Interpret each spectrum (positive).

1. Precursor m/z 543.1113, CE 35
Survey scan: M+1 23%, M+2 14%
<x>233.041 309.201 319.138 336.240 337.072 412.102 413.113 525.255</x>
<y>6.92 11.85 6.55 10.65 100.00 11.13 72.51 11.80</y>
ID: Formula candidates: C16H30N2NaO13P2+ (score 0.26, explains 81%). tR 1414 s.

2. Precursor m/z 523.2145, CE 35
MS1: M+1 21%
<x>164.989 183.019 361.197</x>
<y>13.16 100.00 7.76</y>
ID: Not annotated. tR 1434 s.

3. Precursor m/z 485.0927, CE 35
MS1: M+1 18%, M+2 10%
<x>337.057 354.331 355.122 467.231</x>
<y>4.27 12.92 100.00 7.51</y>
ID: Formula candidates: C21H25O9S2+ (score 0.62, explains 69%). If right, neutral C21H24O9S2, [M+H]+. tR 1438 s.

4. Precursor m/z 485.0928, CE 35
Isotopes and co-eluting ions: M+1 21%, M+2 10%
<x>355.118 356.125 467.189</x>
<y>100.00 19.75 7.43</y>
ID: Formula candidates: C21H25O9S2+ (score 0.76, explains 81%). If right, neutral C21H24O9S2, [M+H]+. tR 1459 s.

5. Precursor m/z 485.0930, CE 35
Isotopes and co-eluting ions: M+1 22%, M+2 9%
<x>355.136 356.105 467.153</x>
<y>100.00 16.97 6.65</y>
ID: No confident match or formula. tR 1480 s.

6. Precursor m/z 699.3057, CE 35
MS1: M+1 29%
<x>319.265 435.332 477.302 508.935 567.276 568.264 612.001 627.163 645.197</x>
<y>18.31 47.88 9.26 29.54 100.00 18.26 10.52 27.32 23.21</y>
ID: Formula candidates: C34H53O11P2+ (score 0.10, explains 60%). tR 1502 s.

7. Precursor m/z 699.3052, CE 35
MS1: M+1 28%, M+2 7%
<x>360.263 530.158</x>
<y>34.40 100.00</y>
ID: Formula candidates: C35H47N4O9S+ (score 0.08, explains 83%). tR 1505 s.

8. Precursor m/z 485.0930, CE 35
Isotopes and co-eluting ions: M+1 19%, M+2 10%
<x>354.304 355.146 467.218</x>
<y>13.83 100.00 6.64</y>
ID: No annotation. tR 1558 s.

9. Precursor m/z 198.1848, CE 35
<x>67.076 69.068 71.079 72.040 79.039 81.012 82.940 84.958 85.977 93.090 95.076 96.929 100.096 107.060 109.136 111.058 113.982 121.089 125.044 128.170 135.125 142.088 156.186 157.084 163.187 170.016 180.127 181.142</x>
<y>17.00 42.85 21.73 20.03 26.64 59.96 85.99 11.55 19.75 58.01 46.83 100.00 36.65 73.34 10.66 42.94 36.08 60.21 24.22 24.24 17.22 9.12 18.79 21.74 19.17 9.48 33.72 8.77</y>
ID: Unassigned. tR 1606 s.

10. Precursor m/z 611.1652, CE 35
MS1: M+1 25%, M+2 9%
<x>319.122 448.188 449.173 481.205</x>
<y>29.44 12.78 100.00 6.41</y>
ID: Formula candidates: C29H33NaO11P+ (score 0.48, explains 86%). tR 1621 s.

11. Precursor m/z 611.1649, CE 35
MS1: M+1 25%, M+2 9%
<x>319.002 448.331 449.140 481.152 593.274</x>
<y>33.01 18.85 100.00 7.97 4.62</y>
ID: Formula candidates: C29H33NaO11P+ (score 0.21, explains 70%). tR 1626 s.

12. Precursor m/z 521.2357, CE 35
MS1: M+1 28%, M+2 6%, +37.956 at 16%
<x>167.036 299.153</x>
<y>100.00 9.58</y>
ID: No annotation. tR 1667 s.

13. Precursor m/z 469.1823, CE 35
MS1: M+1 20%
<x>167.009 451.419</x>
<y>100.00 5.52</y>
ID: Formula candidates: C21H29N2O10+ (score 0.13, explains 50%). tR 1702 s.

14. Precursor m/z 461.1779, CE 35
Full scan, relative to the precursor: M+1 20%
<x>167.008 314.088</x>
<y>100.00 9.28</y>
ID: No annotation. tR 1724 s.

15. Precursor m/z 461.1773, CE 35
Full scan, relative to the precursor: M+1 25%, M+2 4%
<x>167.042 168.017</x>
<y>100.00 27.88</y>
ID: Formula candidates: C20H33N2O6S2+ (score 0.20, explains 74%). tR 1737 s.

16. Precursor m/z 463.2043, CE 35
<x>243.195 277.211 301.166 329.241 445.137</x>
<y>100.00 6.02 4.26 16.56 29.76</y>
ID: Unassigned. tR 1783 s.

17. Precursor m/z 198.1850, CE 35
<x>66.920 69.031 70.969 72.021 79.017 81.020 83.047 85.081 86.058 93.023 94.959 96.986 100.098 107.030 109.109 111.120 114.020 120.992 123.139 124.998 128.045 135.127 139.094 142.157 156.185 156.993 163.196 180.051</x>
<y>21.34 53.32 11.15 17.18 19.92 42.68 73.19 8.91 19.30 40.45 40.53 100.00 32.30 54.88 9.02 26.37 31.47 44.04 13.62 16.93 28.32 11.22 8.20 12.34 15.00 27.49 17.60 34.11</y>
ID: Best ion formula, uncertain: C12H24NO+. Much of the strong signal is not assigned to this ion. tR 1789 s.

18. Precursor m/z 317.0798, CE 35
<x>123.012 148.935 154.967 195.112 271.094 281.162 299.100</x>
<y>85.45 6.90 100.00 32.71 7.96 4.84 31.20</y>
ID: Formula candidates: C12H17N2O6S+ (score 0.36, explains 47%). tR 1818 s.

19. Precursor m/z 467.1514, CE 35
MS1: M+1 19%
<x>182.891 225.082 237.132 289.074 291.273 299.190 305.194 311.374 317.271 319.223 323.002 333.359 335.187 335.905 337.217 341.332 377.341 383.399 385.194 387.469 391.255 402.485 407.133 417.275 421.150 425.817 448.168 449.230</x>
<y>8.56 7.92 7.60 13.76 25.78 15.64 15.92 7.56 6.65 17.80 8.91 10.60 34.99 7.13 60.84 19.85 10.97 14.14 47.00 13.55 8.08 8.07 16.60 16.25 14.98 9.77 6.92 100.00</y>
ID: Best ion formula, uncertain: C20H28NaO11+. Much of the strong signal is not assigned to this ion. tR 1856 s.

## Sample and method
Listed for the study as a whole: Petroselinum crispum, blank sample
Instrument: LTQ-FT (Thermo Fisher Scientific)
Sample: cultivar: Paramount; treatment: cultivation shelf grown, 15N labeled; organism: Petroselinum crispum; tissue: root
Study: LC-MS analysis of parsley
